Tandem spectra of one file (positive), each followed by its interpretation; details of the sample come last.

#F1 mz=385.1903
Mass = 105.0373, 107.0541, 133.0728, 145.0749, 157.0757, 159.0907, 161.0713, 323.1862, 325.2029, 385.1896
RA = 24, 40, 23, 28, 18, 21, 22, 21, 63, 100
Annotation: Low-mass fragments fit 157.0757 C10H9N2+. Retention time: 287 s.

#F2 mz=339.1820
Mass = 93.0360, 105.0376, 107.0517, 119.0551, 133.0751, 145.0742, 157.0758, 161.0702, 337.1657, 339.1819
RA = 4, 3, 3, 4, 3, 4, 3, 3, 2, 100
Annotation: Composition C18H27O6+; not identified further. May be an in-source fragment. Retention time: 289 s.

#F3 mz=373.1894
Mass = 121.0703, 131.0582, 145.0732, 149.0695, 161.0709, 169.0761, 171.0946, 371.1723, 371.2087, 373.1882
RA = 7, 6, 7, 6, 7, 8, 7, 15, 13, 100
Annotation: No confident match or formula. Retention time: 285 s.

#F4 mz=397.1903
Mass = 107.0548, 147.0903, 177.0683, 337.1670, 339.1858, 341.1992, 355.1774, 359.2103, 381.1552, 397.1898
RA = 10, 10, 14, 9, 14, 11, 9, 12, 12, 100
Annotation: Not annotated. Retention time: 283 s.

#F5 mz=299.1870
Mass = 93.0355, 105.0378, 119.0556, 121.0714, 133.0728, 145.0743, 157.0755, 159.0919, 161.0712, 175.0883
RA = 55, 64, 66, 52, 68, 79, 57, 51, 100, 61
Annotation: Low-mass fragments fit 157.0755 C10H9N2+. Retention time: 289 s.

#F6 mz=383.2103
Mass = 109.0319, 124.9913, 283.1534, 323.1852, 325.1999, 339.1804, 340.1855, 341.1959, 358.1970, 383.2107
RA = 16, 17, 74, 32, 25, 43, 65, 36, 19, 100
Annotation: No annotation. Retention time: 285 s.

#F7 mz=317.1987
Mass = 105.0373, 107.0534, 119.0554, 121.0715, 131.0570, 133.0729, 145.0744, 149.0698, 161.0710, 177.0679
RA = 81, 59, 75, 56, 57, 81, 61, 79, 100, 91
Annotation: Unassigned. Retention time: 284 s.

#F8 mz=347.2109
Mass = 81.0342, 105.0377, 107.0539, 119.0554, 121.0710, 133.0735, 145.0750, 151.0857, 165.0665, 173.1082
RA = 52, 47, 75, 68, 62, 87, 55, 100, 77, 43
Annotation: Not annotated. Retention time: 280 s.

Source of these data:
Species: Sarcophyton glaucum
Acquired on: maXis
Extract: dichloromethane-methanol (1:1)
Genotype: clade D
Material: soft coral tissue, dried
Latitude and longitude as deposited: 7.21 N, 134.38 E
Method: C18 reverse phase, ESI positive, maXis
Project: Sarcophyton coral samples from Palau
MassIVE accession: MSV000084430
